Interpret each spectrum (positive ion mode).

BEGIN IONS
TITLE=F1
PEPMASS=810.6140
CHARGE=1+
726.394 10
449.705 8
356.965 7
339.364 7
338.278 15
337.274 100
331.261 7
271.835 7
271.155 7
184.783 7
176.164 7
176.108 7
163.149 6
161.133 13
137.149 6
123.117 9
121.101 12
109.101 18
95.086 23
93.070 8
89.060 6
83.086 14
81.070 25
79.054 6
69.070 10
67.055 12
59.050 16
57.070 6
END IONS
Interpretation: Fragments with one fitting formula: 163.149 C12H19+, 161.133 C12H17+, 123.117 C9H15+, 121.101 C9H13+, 109.101 C8H13+, 95.086 C7H11+, 93.070 C7H9+, 89.060 C4H9O2+, 83.086 C6H11+, 81.070 C6H9+, 79.054 C6H7+, 69.070 C5H9+, 67.055 C5H7+, 59.050 C3H7O+, 57.070 C4H9+. Formula: undetermined. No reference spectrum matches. Eluted at 8.1 min.

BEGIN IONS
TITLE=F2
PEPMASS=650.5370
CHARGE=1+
337.275 78 C21H37O3+
335.259 52 C21H35O3+
261.222 46 C18H29O+
243.211 30 C18H27+
173.133 19 C13H17+
163.149 22 C12H19+
159.117 19 C12H15+
149.133 25 C11H17+
147.117 26 C11H15+
145.102 27 C11H13+
135.117 33 C10H15+
133.102 24 C10H13+
131.086 31 C10H11+
123.117 20 C9H15+
121.101 52 C9H13+
119.086 26 C9H11+
109.101 41 C8H13+
107.086 44 C8H11+
105.070 28 C8H9+
95.086 100 C7H11+
93.070 59 C7H9+
91.054 21 C7H7+
83.086 26 C6H11+
81.070 94 C6H9+
79.055 35 C6H7+
69.070 35 C5H9+
67.055 65 C5H7+
55.055 22 C4H7+
END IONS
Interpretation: Ion formula probably C39H72NO6+. Eluted at 7.8 min.

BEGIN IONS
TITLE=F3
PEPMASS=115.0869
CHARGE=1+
115.087 15 C5H11N2O+ precursor
99.055 2
98.097 12
98.080 2
98.060 7 C5H8NO+ loss of NH3
97.076 32 C5H9N2+ loss of H2O
96.081 2
88.022 3
86.060 4
75.056 6 C2H7N2O+ loss of C3H4
74.097 8
74.080 5
74.060 7 C3H8NO+ loss of C2H3N
74.048 3
73.076 100 C3H9N2+ loss of C2H2O
73.040 4 C2H5N2O+ loss of C3H6
72.081 33 C4H10N+ loss of HNCO
71.069 3
71.061 8 C3H7N2+ loss of C2H4O
70.066 40 C4H8N+ loss of CH3NO
67.030 9 C3H3N2+ loss of C2H8O
60.045 3
59.991 3
59.061 10 C2H7N2+ loss of C3H4O
58.066 4
57.045 5 C2H5N2+ loss of C3H6O
56.050 33 C3H6N+ loss of C2H5NO
55.055 7 C4H7+ loss of CH4N2O
END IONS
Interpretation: Ion C5H11N2O+, likely [M+H]+ of C5H10N2O; structure open. Estimated probability 0.89. Eluted at 7.2 min.

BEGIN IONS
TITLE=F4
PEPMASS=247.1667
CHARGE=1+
247.167 13 C12H19N6+ precursor
220.120 32
206.140 7 C10H16N5+ loss of C2H3N
205.119 5 C9H13N6+ loss of C3H6
204.125 7 C10H14N5+ loss of C2H5N
202.108 16 C10H12N5+ loss of C2H7N
179.093 63
165.077 6
164.118 6 C9H14N3+ loss of C3H5N3
163.098 13 C8H11N4+ loss of C4H8N2
161.083 100 C8H9N4+ loss of C4H10N2
151.098 8 C7H11N4+ loss of C5H8N2
150.103 8 C8H12N3+ loss of C4H7N3
149.083 5 C7H9N4+ loss of C5H10N2
148.087 6 C8H10N3+ loss of C4H9N3
137.082 59 C6H9N4+
136.087 8 C7H10N3+
134.071 5 C7H8N3+
124.087 9 C6H10N3+
122.071 10 C6H8N3+
120.965 5
120.056 7 C6H6N3+
112.087 9 C5H10N3+
110.072 16 C5H8N3+
109.076 5 C6H9N2+
95.060 17 C5H7N2+
85.076 7 C4H9N2+
59.061 6 C2H7N2+
END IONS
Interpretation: Ion formula probably C12H19N6+. This ion alone may not settle the call. Estimated probability 0.89. Eluted at 7.9 min.

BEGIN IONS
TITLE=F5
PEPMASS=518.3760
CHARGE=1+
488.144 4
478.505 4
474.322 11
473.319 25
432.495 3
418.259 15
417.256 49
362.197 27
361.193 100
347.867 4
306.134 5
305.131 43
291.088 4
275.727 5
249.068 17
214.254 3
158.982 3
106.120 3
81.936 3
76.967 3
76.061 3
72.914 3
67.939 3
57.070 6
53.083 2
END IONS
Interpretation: Precursor loses C2H7N to 473.319. Fragments with one fitting formula: 57.070 C4H9+. Candidate ion formulas, none certain: C31H53NO3P+ (score 0.09, explains 54%). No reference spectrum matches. Eluted at 7.4 min.

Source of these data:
Sample origin: Mus musculus
Acquired on: Q Exactive
Preparation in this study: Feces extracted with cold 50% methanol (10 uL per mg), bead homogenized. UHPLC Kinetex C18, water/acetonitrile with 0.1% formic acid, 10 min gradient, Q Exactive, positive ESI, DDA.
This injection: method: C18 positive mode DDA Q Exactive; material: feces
Study: Maternal Infant Mouse Antibiotics
Repository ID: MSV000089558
